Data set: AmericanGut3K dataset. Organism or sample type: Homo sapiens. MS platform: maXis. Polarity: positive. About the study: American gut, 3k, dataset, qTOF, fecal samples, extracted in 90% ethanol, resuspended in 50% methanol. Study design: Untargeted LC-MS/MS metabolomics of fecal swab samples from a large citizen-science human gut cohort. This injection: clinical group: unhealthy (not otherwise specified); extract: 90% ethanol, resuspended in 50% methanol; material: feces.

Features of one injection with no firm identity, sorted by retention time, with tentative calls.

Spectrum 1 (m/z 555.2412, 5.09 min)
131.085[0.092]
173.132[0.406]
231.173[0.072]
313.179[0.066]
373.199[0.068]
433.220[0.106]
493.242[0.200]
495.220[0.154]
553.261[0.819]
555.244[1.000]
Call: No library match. No confident formula. Mass differences fit C2H4O2 to 495.220. Low-mass fragments fit 173.132 C13H17+, 131.085 C10H11+.

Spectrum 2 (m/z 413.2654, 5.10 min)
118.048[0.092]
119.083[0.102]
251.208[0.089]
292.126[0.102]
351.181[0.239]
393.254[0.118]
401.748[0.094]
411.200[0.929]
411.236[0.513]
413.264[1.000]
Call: Ion formula probably C24H38NaO4+. A better scan would help confirm this. Some main peaks are unassigned, so the spectrum may be mixed.

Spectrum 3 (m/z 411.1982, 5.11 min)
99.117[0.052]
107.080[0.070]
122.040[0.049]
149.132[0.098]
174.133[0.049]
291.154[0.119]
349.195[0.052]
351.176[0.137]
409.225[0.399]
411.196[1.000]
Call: Ion formula probably C19H32NaO8+.

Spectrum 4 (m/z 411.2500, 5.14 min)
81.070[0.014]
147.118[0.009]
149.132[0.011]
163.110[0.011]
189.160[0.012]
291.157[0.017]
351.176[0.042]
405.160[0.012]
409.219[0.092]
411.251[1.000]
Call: Ion formula probably C24H36NaO4+.

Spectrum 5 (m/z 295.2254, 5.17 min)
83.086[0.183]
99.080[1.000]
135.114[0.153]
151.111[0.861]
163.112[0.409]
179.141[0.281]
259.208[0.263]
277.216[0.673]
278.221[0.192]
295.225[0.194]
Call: Tentatively the lipid FA 18:3;O (C18H30O3, [M+H]+).
Fragment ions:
295.225: C18H31O3+ precursor
277.216: C18H29O2+ (H2O lost)
179.141: C12H19O+ (C6H12O2 lost)
151.111: C10H15O+ (C8H16O2 lost)
99.080: C6H11O+ (C12H20O2 lost)
83.086: C6H11+

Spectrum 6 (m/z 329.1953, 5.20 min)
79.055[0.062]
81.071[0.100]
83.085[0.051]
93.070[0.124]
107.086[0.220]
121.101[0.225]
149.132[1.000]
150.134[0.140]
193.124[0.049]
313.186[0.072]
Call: C17H29O6+; most likely C17H28O6 as [M+H]+. No structure assigned. Class: Carboxylic acids and derivatives.
Fragment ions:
149.132: C11H17+ (C6H12O6 lost)
121.101: C9H13+
107.086: C8H11+
93.070: C7H9+
83.085: C6H11+

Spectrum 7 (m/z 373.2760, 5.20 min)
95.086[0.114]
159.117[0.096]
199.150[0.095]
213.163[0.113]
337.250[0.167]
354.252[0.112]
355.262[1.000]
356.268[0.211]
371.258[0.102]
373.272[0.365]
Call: Ion formula C24H37O3+; adduct and structure open. A better scan would help confirm this.
Fragment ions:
373.272: C24H37O3+ precursor
356.268: C24H36O2+•
355.262: C24H35O2+ (H2O lost)
354.252: C24H34O2+•
337.250: C24H33O+ (2 H2O lost)
213.163: C16H21+ (C8H16O3 lost)
159.117: C12H15+
95.086: C7H11+

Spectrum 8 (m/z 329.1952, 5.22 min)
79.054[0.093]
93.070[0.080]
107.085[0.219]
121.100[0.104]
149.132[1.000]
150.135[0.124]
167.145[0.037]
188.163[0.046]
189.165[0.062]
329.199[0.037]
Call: C17H29O6+; most likely C17H28O6 as [M+H]+. No structure assigned. Class: Carboxylic acids and derivatives.
Fragment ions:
149.132: C11H17+ (C6H12O6 lost)
121.100: C9H13+
107.085: C8H11+
93.070: C7H9+
79.054: C6H7+

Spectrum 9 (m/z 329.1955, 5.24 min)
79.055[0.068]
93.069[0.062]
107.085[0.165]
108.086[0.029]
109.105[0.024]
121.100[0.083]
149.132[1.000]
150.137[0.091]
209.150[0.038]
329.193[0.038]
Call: C17H29O6+; most likely C17H28O6 as [M+H]+. No structure assigned. Class: Carboxylic acids and derivatives.
Fragment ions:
329.193: C17H29O6+ precursor
149.132: C11H17+ (C6H12O6 lost)
121.100: C9H13+
107.085: C8H11+
93.069: C7H9+
79.055: C6H7+

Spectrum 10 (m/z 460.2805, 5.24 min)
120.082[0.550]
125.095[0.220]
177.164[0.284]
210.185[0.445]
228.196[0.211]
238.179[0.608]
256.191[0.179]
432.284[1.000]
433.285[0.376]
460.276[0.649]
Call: C25H38N3O5+; most likely C25H37N3O5 as [M+H]+. No structure assigned. A better scan would help confirm this.
Fragment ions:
460.276: C25H38N3O5+ precursor
432.284: C24H38N3O4+ (CO lost)
256.191: C14H26NO3+
238.179: C14H24NO2+
228.196: C13H26NO2+
210.185: C13H24NO+
177.164: C13H21+
125.095: C8H13O+

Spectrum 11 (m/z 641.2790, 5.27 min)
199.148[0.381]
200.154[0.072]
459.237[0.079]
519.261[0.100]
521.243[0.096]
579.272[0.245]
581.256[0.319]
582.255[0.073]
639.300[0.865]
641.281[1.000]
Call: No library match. No confident formula. Mass differences fit C2H4O2 to 581.256.

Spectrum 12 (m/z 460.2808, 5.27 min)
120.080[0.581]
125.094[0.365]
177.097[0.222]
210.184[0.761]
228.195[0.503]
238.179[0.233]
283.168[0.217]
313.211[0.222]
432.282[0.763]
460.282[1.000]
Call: C25H38N3O5+; most likely C25H37N3O5 as [M+H]+. No structure assigned. A better scan would help confirm this.
Fragment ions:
460.282: C25H38N3O5+ precursor
432.282: C24H38N3O4+ (CO lost)
313.211: C16H29N2O4+ (C9H9NO lost)
283.168: C19H23O2+ (C6H15N3O3 lost)
238.179: C14H24NO2+
228.195: C13H26NO2+
210.184: C13H24NO+
120.080: C8H10N+

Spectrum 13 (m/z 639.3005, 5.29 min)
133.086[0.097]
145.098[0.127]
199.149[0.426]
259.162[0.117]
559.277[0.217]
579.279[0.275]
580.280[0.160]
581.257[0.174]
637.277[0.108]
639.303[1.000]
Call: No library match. No confident formula. Mass differences fit C2H4O2 to 579.279. Low-mass fragments fit 133.086 C6H13O3+.

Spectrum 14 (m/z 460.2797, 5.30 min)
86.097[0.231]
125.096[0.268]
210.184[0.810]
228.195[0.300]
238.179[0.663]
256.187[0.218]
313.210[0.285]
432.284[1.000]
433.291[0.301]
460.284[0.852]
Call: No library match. Tentative formulas, best first: C21H44NNaO6P+, score 0.15. Mass differences fit CO to 432.284. Low-mass fragments fit 125.096 C8H13O+, 86.097 C5H12N+.

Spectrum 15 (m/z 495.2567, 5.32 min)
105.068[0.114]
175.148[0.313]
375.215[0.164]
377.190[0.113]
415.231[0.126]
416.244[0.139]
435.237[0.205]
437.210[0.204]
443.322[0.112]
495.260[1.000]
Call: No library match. No confident formula.

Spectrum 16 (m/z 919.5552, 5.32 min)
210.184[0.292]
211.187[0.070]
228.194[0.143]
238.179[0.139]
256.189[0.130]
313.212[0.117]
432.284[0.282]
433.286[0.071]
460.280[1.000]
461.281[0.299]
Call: Ion formula probably C50H75N6O10+. This ion alone may not settle the call.
Fragment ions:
432.284: C24H38N3O4+
256.189: C14H26NO3+
238.179: C14H24NO2+
228.194: C13H26NO2+
210.184: C13H24NO+

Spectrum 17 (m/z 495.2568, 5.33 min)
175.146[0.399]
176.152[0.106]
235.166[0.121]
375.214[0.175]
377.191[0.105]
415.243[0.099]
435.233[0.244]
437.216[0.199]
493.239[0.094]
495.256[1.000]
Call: Ion formula probably C24H40NaO9+. A better scan would help confirm this.
Fragment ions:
495.256: C24H40NaO9+ precursor
435.233: C22H36NaO7+ (C2H4O2 lost)
415.243: C23H36NaO5+ (CH4O4 lost)
377.191: C19H30NaO6+ (C5H10O3 lost)
235.166: C13H24NaO2+
175.146: C13H19+

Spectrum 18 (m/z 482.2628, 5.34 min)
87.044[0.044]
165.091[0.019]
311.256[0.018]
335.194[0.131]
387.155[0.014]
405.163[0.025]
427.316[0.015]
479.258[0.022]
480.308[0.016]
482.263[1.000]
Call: C25H37N3NaO5+; most likely C25H37N3O5 as [M+Na]+. No structure assigned. This ion alone may not settle the call.
Fragment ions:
482.263: C25H37N3NaO5+ precursor
311.256: C19H35O3+ (C6H2N3NaO2 lost)
87.044: C4H7O2+

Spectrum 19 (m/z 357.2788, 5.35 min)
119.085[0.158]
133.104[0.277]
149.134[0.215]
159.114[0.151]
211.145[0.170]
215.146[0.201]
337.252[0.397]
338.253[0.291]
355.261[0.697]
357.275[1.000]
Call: Ion formula probably C24H37O2+.

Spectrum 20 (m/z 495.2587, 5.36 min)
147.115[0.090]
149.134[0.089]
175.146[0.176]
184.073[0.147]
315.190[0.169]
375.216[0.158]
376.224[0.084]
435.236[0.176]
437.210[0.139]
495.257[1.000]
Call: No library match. No confident formula. Mass differences fit C2H4O2 to 435.236. Low-mass fragments fit 147.115 C11H15+.

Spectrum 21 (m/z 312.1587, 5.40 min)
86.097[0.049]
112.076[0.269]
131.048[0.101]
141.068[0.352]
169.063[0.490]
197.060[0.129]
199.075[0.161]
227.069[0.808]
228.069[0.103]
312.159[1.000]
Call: [M+H]+ of C19H21NO3, probably Piperettine, O=C(C=CC=CC=Cc1ccc2c(c1)OCO2)N1CCCCC1. Class: Benzodioxoles.
Fragment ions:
312.159: C19H22NO3+ precursor
227.069: C14H11O3+ from *C(=O)C=CC=CC=Cc1ccc2c(c1)OCO2
199.075: C13H11O2+ from *C=CC=CC=Cc1ccc2c(c1)OCO2
197.060: C13H9O2+ (C6H13NO lost)
169.063: C12H9O+ (C7H13NO2 lost)
131.048: C9H7O+ (C10H15NO2 lost)
112.076: C6H10NO+ from *C(=O)N1CCCCC1
Ranked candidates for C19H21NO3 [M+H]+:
Piperettine, O=C(C=CC=CC=Cc1ccc2c(c1)OCO2)N1CCCCC1, p=0.70
something else, p=0.30

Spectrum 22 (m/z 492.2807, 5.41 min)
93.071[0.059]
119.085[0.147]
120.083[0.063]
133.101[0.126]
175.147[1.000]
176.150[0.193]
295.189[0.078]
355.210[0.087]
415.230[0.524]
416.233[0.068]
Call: C23H42NO10+; most likely C23H38O10 as [M+NH4]+. No structure assigned. Class: Carboxylic acids and derivatives.
Fragment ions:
415.230: C21H35O8+ (C2H7NO2 lost)
355.210: C19H31O6+ (C4H11NO4 lost)
295.189: C17H27O4+ (C6H15NO6 lost)
175.147: C13H19+
133.101: C10H13+
119.085: C9H11+
Ranked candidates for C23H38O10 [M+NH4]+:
(4,6,7,9-tetraacetyloxy-5-propyldecan-2-yl) acetate, CCCC(C(CC(C)OC(C)=O)OC(C)=O)C(OC(C)=O)C(CC(C)OC(C)=O)OC(C)=O, p=0.09
CCCC(CC(CC(CC(CC(C)OC(C)=O)OC(C)=O)OC(C)=O)OC(C)=O)OC(C)=O (in silico), p=0.05
something else, p=0.86

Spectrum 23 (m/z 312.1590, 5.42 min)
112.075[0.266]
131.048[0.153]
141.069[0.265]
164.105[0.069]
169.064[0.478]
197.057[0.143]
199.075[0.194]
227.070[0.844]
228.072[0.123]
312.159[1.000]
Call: [M+H]+ of C19H21NO3, probably Piperettine, O=C(C=CC=CC=Cc1ccc2c(c1)OCO2)N1CCCCC1. Class: Benzodioxoles.
Fragment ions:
312.159: C19H22NO3+ precursor
227.070: C14H11O3+ from *C(=O)C=CC=CC=Cc1ccc2c(c1)OCO2
199.075: C13H11O2+ from *C=CC=CC=Cc1ccc2c(c1)OCO2
169.064: C12H9O+ (C7H13NO2 lost)
141.069: C11H9+ (C8H13NO3 lost)
131.048: C9H7O+ (C10H15NO2 lost)
112.075: C6H10NO+ from *C(=O)N1CCCCC1
Ranked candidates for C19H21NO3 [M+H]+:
Piperettine, O=C(C=CC=CC=Cc1ccc2c(c1)OCO2)N1CCCCC1, p=0.71
something else, p=0.29

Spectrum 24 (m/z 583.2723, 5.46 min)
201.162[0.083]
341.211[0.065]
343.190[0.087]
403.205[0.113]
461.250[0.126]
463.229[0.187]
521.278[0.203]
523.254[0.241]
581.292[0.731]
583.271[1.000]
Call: Ion formula probably C27H44NaO12+. A better scan would help confirm this.

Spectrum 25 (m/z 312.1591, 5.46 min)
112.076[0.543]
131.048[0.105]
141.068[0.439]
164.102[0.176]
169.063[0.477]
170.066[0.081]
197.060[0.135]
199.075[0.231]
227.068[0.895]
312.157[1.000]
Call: [M+H]+ of C19H21NO3; best candidate, uncertain: Piperettine, O=C(C=CC=CC=Cc1ccc2c(c1)OCO2)N1CCCCC1. Class: Benzodioxoles.
Fragment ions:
312.157: C19H22NO3+ precursor
227.068: C14H11O3+ (C5H11N lost)
199.075: C13H11O2+ (C6H11NO lost)
197.060: C13H9O2+ (C6H13NO lost)
169.063: C12H9O+ (C7H13NO2 lost)
131.048: C9H7O+ (C10H15NO2 lost)
112.076: C6H10NO+
Ranked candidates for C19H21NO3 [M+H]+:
Piperettine, O=C(C=CC=CC=Cc1ccc2c(c1)OCO2)N1CCCCC1, p=0.70
something else, p=0.30

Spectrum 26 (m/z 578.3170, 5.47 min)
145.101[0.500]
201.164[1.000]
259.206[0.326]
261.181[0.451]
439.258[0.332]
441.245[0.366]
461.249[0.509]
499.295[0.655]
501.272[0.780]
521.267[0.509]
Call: Ion formula probably C27H48NO12+.

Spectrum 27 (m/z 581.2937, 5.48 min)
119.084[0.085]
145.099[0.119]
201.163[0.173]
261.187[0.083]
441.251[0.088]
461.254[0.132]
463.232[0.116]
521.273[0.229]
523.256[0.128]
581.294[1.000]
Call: Ion formula probably C30H45O11+.

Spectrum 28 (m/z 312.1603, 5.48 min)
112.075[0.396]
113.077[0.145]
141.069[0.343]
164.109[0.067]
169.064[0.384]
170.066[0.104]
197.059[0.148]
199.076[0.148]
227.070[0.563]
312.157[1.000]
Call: [M+H]+ of C19H21NO3; best candidate, uncertain: Piperettine, O=C(C=CC=CC=Cc1ccc2c(c1)OCO2)N1CCCCC1. Class: Benzodioxoles.
Fragment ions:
312.157: C19H22NO3+ precursor
227.070: C14H11O3+ (C5H11N lost)
197.059: C13H9O2+ (C6H13NO lost)
169.064: C12H9O+ (C7H13NO2 lost)
141.069: C11H9+ (C8H13NO3 lost)
112.075: C6H10NO+
Ranked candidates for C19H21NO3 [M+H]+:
Piperettine, O=C(C=CC=CC=Cc1ccc2c(c1)OCO2)N1CCCCC1, p=0.70
something else, p=0.30

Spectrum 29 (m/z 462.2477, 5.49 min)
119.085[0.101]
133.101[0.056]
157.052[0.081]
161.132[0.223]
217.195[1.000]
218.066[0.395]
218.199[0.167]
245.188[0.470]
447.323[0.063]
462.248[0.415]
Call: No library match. No confident formula. Low-mass fragments fit 161.132 C12H17+, 133.101 C10H13+, 119.085 C9H11+.

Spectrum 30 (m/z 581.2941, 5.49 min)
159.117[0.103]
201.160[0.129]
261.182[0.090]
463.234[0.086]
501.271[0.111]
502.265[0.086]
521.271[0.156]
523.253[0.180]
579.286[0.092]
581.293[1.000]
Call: Ion formula probably C30H45O11+. A better scan would help confirm this.

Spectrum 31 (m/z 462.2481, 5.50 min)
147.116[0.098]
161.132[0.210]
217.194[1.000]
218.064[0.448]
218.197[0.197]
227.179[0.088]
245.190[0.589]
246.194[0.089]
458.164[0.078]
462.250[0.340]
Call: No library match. No confident formula. Low-mass fragments fit 161.132 C12H17+, 147.116 C11H15+.

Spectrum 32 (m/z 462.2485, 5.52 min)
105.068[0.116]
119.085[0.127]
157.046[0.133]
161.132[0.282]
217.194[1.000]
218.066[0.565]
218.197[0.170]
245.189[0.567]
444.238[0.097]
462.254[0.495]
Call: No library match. No confident formula. Low-mass fragments fit 161.132 C12H17+, 119.085 C9H11+.

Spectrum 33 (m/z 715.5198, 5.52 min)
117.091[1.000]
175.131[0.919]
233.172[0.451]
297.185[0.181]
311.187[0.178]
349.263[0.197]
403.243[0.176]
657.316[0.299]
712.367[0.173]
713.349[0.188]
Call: Ion formula probably C36H75O13+.
Fragment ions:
297.185: C20H25O2+
233.172: C12H25O4+
175.131: C9H19O3+
117.091: C6H13O2+
Ranked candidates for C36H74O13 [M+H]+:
PPG (12), CC(O)COC(C)COC(C)COC(C)COC(C)COC(C)COC(C)COC(C)COC(C)COC(C)COC(C)COC(C)CO, p=0.30
OCCCOCCCOCCCOCCCOCCCOCCCOCCCOCCCOCCCOCCCOCCCOCCCO, p=0.18
COCCOCCCOCCCOCCCOCCCOCCCOCCCOCCCOCCCOCCCOCCCOCCCO, p=0.10
something else, p=0.42

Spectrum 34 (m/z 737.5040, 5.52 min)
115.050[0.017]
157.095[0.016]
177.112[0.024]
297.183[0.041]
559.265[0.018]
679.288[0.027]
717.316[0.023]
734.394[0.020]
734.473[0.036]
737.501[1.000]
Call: Ion formula probably C36H74NaO13+. This ion alone may not settle the call.
